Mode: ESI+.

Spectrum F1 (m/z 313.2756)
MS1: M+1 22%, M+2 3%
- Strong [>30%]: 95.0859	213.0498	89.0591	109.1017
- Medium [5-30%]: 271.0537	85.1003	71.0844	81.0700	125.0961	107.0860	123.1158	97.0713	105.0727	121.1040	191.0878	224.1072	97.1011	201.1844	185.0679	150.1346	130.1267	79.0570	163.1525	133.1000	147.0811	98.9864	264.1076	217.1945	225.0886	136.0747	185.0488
Ion formula probably C19H37O3+. Eluted at 677 s.

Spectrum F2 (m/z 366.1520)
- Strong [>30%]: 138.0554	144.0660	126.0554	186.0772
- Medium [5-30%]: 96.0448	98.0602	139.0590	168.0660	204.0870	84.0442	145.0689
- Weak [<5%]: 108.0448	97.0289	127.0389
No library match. Formula: undetermined. Fragments with one fitting formula: 144.0660 C6H10NO3+, 84.0442 C4H6NO+. The spectrum may be mixed. Eluted at 680 s.

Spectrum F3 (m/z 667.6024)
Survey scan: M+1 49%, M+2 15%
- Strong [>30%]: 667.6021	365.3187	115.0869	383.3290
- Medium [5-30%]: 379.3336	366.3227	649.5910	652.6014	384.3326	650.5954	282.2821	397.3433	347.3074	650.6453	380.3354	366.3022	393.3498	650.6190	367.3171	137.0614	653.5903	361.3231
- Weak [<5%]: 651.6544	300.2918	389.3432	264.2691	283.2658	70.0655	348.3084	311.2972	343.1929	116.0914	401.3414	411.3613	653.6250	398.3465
Likely formula C40H78N2O5 ([M+H]+, ion C40H79N2O5+). Class: Carboxylic acids and derivatives. Eluted at 683 s.
Annotated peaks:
  667.6021: precursor
  649.5910: C40H77N2O4+ (loss of H2O)
  411.3613: C24H47N2O3+
  401.3414: C22H45N2O4+
  397.3433: C23H45N2O3+
  393.3498: C24H45N2O2+
  383.3290: C22H43N2O3+
  379.3336: C23H43N2O2+
  366.3022: C22H40NO3+
  365.3187: C22H41N2O2+
  361.3231: C23H41N2O+
  347.3074: C22H39N2O+
  311.2972: C20H39O2+
  300.2918: C18H38NO2+
  283.2658: C18H35O2+
  264.2691: C18H34N+
  115.0869: C5H11N2O+
  70.0655: C4H8N+
Possible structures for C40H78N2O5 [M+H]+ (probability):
  CCCCCCCCCCCCCCCCC(=O)OC(CCCCCCCCCCCCCCC)CC(=O)NC(CCCN)C(=O)O (in silico): 0.06
  CCCCCCCCCCCCCCCCCC(=O)OC(CCCCCCCC)CCCCCCCC(=O)NC(CCCN)C(=O)O: 0.04
  CCCCCCCCCCCCCCCCCC(=O)OC(CCCCCCCCCCCCCC)CC(=O)NC(CCCN)C(=O)O (in silico): 0.03
  other: 0.87

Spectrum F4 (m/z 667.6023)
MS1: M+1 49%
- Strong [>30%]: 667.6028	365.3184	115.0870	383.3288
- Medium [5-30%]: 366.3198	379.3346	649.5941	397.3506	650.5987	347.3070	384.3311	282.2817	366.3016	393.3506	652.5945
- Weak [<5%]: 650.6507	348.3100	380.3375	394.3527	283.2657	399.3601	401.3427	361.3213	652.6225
Likely formula C40H78N2O5 ([M+H]+, ion C40H79N2O5+). Class: Carboxylic acids and derivatives. Eluted at 679 s.
Annotated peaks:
  667.6028: precursor
  649.5941: C40H77N2O4+ (loss of H2O)
  399.3601: C23H47N2O3+
  393.3506: C24H45N2O2+
  383.3288: C22H43N2O3+
  379.3346: C23H43N2O2+
  366.3016: C22H40NO3+
  365.3184: C22H41N2O2+
  361.3213: C23H41N2O+
  347.3070: C22H39N2O+
  283.2657: C18H35O2+
  282.2817: C18H36NO+
  115.0870: C5H11N2O+
Possible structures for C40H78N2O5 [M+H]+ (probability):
  CCCCCCCCCCCCCCCCC(=O)OC(CCCCCCCCCCCCCCC)CC(=O)NC(CCCN)C(=O)O (in silico): 0.06
  CCCCCCCCCCCCCCCCCC(=O)OC(CCCCCCCC)CCCCCCCC(=O)NC(CCCN)C(=O)O: 0.04
  CCCCCCCCCCCCCCCCCC(=O)OC(CCCCCCCCCCCCCC)CC(=O)NC(CCCN)C(=O)O (in silico): 0.03
  other: 0.87

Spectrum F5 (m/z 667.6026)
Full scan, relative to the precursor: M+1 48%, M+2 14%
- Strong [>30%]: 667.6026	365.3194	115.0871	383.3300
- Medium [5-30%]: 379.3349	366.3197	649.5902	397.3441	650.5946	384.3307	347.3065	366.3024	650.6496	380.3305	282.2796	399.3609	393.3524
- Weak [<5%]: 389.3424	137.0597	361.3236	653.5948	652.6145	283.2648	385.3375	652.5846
Likely formula C40H78N2O5 ([M+H]+, ion C40H79N2O5+). Class: Carboxylic acids and derivatives. Eluted at 681 s.
Annotated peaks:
  667.6026: precursor
  649.5902: C40H77N2O4+ (loss of H2O)
  399.3609: C23H47N2O3+
  397.3441: C23H45N2O3+
  383.3300: C22H43N2O3+
  379.3349: C23H43N2O2+
  366.3024: C22H40NO3+
  361.3236: C23H41N2O+
  347.3065: C22H39N2O+
  283.2648: C18H35O2+
  282.2796: C18H36NO+
  137.0597: C8H9O2+
  115.0871: C5H11N2O+
Possible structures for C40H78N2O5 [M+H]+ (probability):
  CCCCCCCCCCCCCCCCC(=O)OC(CCCCCCCCCCCCCCC)CC(=O)NC(CCCN)C(=O)O (in silico): 0.06
  CCCCCCCCCCCCCCCCCC(=O)OC(CCCCCCCC)CCCCCCCC(=O)NC(CCCN)C(=O)O: 0.04
  CCCCCCCCCCCCCCCCCC(=O)OC(CCCCCCCCCCCCCC)CC(=O)NC(CCCN)C(=O)O (in silico): 0.03
  other: 0.87

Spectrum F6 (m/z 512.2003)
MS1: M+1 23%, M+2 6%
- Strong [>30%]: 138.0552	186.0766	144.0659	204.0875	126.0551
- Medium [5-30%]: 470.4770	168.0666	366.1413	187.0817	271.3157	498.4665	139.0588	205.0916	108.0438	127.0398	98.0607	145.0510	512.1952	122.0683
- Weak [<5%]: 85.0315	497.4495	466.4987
Likely Glycan Le-A Trisaccharide, CC(=O)NC1C(O)OC(CO)C(OC2OC(C)C(O)C(O)C2O)C1OC1OC(CO)C(O)C(O)C1O or a close isomer (C20H35NO15, [M+H-H2O]+). Class: Organooxygen compounds. Eluted at 682 s.
Annotated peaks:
  512.1952: precursor
  366.1413: C14H24NO10+ (loss of C6H10O4)
  204.0875: C8H14NO5+
  186.0766: C8H12NO4+
  168.0666: C8H10NO3+
  145.0510: C6H9O4+
  144.0659: C6H10NO3+
  138.0552: C7H8NO2+
  127.0398: C6H7O3+
  126.0551: C6H8NO2+
  108.0438: C6H6NO+
  98.0607: C5H8NO+

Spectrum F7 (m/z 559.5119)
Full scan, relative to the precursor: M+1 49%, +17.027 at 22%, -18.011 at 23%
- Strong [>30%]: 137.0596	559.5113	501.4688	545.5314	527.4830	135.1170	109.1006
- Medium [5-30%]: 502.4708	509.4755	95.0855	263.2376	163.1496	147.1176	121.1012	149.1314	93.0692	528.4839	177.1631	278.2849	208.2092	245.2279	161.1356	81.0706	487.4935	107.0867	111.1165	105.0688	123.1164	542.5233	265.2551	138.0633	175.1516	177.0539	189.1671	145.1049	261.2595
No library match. Formula: undetermined. Losses from the precursor: CH4O to 527.4830. Fragments with one fitting formula: 163.1496 C12H19+, 147.1176 C11H15+, 135.1170 C10H15+, 121.1012 C9H13+, 111.1165 C8H15+, 107.0867 C8H11+, 95.0855 C7H11+, 81.0706 C6H9+. Eluted at 683 s.

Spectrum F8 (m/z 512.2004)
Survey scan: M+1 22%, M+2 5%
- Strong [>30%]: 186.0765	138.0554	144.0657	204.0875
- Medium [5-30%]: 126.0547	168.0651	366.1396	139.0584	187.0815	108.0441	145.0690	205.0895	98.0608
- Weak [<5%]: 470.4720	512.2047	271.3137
Likely Glycan Le-A Trisaccharide, CC(=O)NC1C(O)OC(CO)C(OC2OC(C)C(O)C(O)C2O)C1OC1OC(CO)C(O)C(O)C1O or a close isomer (C20H35NO15, [M+H-H2O]+). Class: Organooxygen compounds. Eluted at 677 s.
Annotated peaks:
  512.2047: precursor
  366.1396: C14H24NO10+ (loss of C6H10O4)
  204.0875: C8H14NO5+
  186.0765: C8H12NO4+
  168.0651: C8H10NO3+
  144.0657: C6H10NO3+
  138.0554: C7H8NO2+
  126.0547: C6H8NO2+
  108.0441: C6H6NO+
  98.0608: C5H8NO+

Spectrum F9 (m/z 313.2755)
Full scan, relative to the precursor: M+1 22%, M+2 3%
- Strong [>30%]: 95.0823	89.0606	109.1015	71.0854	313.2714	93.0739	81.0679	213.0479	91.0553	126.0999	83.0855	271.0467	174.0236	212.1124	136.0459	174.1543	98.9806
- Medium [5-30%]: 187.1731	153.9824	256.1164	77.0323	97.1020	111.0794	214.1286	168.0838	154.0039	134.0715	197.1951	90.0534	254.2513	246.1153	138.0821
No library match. Formula: undetermined. Fragments with one fitting formula: 109.1015 C8H13+, 97.1020 C7H13+, 91.0553 C7H7+, 89.0606 C4H9O2+, 83.0855 C6H11+, 71.0854 C5H11+. Possible markers: 91.0553 (benzyl or tropylium), 89.0606 (polyethylene glycol unit). Eluted at 682 s.

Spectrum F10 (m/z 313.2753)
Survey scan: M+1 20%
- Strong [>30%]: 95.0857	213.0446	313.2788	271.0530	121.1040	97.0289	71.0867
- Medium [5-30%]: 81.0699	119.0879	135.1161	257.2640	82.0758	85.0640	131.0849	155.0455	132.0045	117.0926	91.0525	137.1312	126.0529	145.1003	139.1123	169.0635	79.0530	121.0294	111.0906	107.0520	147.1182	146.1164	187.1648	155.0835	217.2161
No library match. Formula: undetermined. Fragments with one fitting formula: 95.0857 C7H11+, 81.0699 C6H9+, 71.0867 C5H11+. Eluted at 684 s.

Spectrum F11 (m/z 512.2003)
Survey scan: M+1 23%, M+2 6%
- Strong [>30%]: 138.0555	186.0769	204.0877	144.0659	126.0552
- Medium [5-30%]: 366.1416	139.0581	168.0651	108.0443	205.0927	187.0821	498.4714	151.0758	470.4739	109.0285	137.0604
Likely Glycan Le-A Trisaccharide, CC(=O)NC1C(O)OC(CO)C(OC2OC(C)C(O)C(O)C2O)C1OC1OC(CO)C(O)C(O)C1O or a close isomer (C20H35NO15, [M+H-H2O]+). Class: Organooxygen compounds. Eluted at 679 s.
Annotated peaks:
  366.1416: C14H24NO10+ (loss of C6H10O4)
  204.0877: C8H14NO5+
  186.0769: C8H12NO4+
  168.0651: C8H10NO3+
  151.0758: C9H11O2+
  144.0659: C6H10NO3+
  138.0555: C7H8NO2+
  137.0604: C8H9O2+
  126.0552: C6H8NO2+
  109.0285: C6H5O2+
  108.0443: C6H6NO+

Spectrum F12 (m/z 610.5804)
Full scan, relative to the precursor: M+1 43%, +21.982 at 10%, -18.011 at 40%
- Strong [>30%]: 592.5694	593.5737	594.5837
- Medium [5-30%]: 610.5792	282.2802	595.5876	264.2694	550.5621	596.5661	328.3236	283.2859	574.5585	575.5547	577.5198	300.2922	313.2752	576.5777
Probably Cer 38:1;O3, C38H75NO4, as [M+H]+. Eluted at 682 s.
Annotated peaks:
  610.5792: precursor
  596.5661: C37H74NO4+ (loss of CH2)
  592.5694: C38H74NO3+ (loss of H2O)
  574.5585: C38H72NO2+ (loss of 2 H2O)
  328.3236: C20H42NO2+
  313.2752: C19H37O3+
  300.2922: C18H38NO2+
  282.2802: C18H36NO+
  264.2694: C18H34N+

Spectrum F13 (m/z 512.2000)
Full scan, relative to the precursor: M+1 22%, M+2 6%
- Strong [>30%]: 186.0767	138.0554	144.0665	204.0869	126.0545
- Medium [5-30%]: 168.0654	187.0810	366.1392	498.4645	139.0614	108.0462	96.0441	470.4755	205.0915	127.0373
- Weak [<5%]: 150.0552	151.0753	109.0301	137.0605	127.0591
Likely Glycan Le-A Trisaccharide, CC(=O)NC1C(O)OC(CO)C(OC2OC(C)C(O)C(O)C2O)C1OC1OC(CO)C(O)C(O)C1O or a close isomer (C20H35NO15, [M+H-H2O]+). Class: Organooxygen compounds. Eluted at 680 s.
Annotated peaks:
  366.1392: C14H24NO10+ (loss of C6H10O4)
  204.0869: C8H14NO5+
  186.0767: C8H12NO4+
  168.0654: C8H10NO3+
  151.0753: C9H11O2+
  150.0552: C8H8NO2+
  144.0665: C6H10NO3+
  138.0554: C7H8NO2+
  137.0605: C8H9O2+
  126.0545: C6H8NO2+
  96.0441: C5H6NO+

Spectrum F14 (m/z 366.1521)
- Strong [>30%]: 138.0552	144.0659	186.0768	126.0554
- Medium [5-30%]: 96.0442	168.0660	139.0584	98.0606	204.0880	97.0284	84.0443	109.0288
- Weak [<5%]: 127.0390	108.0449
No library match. Formula: undetermined. Fragments with one fitting formula: 144.0659 C6H10NO3+, 84.0443 C4H6NO+. The spectrum may be mixed. Eluted at 679 s.

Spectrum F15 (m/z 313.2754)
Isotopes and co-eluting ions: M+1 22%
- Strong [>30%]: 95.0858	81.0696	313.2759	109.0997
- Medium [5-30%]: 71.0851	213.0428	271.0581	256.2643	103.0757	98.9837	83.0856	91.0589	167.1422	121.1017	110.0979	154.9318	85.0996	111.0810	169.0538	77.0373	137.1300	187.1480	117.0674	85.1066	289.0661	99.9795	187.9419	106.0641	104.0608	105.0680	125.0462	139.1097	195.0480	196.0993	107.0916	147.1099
Ion formula probably C19H37O3+. Eluted at 680 s.

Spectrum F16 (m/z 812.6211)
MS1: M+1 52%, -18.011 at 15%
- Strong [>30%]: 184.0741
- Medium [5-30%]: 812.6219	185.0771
Likely formula C46H86NO8P ([M+H]+, ion C46H87NO8P+). Class: Glycerophospholipids. Eluted at 679 s.
Annotated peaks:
  812.6219: precursor
  184.0741: C5H15NO4P+

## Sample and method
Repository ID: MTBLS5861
